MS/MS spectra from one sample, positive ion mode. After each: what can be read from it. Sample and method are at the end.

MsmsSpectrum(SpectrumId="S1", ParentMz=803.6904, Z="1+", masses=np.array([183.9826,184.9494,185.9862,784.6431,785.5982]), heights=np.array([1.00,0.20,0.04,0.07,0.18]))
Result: Tentative composition C46H94N2O6P+. The selected precursor is its M+2 isotope peak. Elutes at 1431 s.

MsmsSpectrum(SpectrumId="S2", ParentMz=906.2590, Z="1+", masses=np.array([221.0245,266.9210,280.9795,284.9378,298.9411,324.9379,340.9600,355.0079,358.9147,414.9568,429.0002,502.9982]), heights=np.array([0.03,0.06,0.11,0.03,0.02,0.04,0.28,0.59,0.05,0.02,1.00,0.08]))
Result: Reads as siloxane background ion. A better scan would help confirm this. Estimated probability 0.93. Elutes at 1438 s.

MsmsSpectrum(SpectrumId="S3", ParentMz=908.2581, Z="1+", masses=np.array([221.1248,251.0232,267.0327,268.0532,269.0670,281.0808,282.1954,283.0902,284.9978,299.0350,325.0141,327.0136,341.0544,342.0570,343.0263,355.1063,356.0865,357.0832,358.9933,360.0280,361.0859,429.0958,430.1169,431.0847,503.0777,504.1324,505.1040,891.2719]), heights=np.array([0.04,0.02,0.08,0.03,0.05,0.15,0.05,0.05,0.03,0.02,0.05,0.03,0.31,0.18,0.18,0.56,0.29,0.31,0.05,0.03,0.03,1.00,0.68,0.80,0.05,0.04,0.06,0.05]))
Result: Reads as siloxane background ion. A better scan would help confirm this. Estimated probability 0.93. Elutes at 1438 s.

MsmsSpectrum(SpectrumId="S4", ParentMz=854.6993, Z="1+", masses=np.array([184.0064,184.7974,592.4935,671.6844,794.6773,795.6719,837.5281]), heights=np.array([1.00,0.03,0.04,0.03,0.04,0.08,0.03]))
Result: Tentative composition C50H97NO7P+. A better scan would help confirm this. Estimated probability 0.79. Elutes at 1445 s.
Assigned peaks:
  794.6773 C48H93NO5P+ (loss of C2H4O2)

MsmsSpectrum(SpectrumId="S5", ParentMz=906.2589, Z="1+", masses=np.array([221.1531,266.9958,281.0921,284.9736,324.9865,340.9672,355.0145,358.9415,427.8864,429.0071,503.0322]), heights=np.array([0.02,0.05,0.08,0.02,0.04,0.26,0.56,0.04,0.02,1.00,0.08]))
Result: Reads as siloxane background ion. A better scan would help confirm this. Estimated probability 0.93. Elutes at 1447 s.

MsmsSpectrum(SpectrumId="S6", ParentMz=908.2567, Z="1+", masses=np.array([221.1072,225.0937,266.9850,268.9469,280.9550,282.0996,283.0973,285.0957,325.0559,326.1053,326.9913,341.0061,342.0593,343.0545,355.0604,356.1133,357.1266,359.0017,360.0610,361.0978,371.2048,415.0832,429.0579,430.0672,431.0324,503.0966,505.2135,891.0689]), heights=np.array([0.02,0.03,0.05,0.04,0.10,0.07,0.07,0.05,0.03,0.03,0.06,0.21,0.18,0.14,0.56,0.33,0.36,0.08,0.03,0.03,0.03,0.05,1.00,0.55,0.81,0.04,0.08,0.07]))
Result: Reads as siloxane background ion. A better scan would help confirm this. Estimated probability 0.93. Elutes at 1447 s.

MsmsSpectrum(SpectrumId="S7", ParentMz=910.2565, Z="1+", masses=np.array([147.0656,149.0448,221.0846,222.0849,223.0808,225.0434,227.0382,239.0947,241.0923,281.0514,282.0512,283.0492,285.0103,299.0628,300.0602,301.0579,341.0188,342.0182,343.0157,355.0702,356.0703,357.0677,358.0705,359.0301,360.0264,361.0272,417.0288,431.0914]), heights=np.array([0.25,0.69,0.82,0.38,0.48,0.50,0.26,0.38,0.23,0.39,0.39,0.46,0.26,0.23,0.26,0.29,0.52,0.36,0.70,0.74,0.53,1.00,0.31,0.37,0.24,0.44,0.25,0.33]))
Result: Small ions: 149.0448 C5H9O5+, 147.0656 C6H11O4+. Elutes at 1449 s.

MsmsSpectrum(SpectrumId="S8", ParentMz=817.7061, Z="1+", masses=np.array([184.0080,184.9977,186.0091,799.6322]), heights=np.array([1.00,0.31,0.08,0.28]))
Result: Tentative composition C47H96N2O6P+. The selected precursor is its M+2 isotope peak. Elutes at 1458 s.

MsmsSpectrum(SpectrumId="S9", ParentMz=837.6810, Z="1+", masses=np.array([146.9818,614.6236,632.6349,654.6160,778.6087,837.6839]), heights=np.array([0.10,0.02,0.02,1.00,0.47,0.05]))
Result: Probably SM 42:1;O2, C47H95N2O6P, as [M+Na]+. Estimated probability 0.83. Elutes at 1460 s.
Assigned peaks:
  837.6839 C47H95N2NaO6P+ precursor
  778.6087 C44H86NNaO6P+ (loss of C3H9N)
  146.9818 C2H5NaO4P+

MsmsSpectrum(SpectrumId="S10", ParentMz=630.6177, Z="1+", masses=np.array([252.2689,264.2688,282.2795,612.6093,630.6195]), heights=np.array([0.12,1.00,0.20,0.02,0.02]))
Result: A weak lead: Cer 42:2;O2, C42H81NO3, [M+H-H2O]+. Estimated probability 0.67. Elutes at 1462 s.
Assigned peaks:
  630.6195 C42H80NO2+ precursor
  282.2795 C18H36NO+
  264.2688 C18H34N+
  252.2689 C17H34N+

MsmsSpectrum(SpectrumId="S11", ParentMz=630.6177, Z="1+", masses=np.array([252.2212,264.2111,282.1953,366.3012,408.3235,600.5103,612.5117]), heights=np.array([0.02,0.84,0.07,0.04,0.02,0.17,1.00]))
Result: The ion is C42H80NO2+. A better scan would help confirm this. Much of the strong signal is not assigned to this ion. Elutes at 1462 s.

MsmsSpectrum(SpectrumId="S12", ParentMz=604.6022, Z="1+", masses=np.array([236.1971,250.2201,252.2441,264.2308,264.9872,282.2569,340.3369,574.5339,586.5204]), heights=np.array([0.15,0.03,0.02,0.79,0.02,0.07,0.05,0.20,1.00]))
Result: The ion is C40H78NO2+. A better scan would help confirm this. Much of the strong signal is not assigned to this ion. Elutes at 1467 s.

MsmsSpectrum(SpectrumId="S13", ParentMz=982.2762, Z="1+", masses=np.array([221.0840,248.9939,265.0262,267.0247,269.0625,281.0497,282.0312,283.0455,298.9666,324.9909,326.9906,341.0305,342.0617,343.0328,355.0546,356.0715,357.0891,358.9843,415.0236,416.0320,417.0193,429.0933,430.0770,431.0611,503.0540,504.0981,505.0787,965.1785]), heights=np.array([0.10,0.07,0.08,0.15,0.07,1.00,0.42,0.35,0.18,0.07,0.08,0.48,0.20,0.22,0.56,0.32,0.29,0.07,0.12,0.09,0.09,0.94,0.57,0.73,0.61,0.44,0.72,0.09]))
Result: Reads as siloxane background ion. A better scan would help confirm this. Estimated probability 0.93. Elutes at 1469 s.

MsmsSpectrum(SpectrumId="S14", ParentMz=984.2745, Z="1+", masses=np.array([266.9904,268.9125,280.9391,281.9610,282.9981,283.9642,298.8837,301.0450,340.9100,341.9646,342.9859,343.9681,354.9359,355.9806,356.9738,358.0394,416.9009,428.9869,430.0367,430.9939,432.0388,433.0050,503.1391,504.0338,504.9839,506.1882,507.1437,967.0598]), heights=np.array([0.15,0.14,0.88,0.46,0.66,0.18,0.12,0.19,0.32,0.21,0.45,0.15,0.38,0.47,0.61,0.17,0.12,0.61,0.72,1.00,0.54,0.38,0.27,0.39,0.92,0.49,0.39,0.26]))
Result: Reads as siloxane background ion. A better scan would help confirm this. Estimated probability 0.93. Elutes at 1471 s.

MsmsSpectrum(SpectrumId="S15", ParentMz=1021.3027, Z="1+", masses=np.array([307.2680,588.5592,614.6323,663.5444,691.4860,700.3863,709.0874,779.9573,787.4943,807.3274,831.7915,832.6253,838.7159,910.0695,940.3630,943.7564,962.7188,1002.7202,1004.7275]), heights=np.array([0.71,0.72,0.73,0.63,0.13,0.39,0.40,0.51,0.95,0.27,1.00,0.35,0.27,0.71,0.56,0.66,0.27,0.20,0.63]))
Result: Tentative composition C47H54N2NaO22+. This ion alone may not settle the call. Much of the strong signal is not assigned to this ion. Elutes at 1471 s.

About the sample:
Sample origin: Homo sapiens
MS platform: LTQ Velos ETD
Study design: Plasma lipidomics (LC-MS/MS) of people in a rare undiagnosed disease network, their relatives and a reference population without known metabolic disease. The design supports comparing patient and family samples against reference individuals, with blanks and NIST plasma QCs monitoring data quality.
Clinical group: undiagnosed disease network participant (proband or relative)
Material: blood plasma
Method: LC-MS/MS lipidomics positive mode
Title: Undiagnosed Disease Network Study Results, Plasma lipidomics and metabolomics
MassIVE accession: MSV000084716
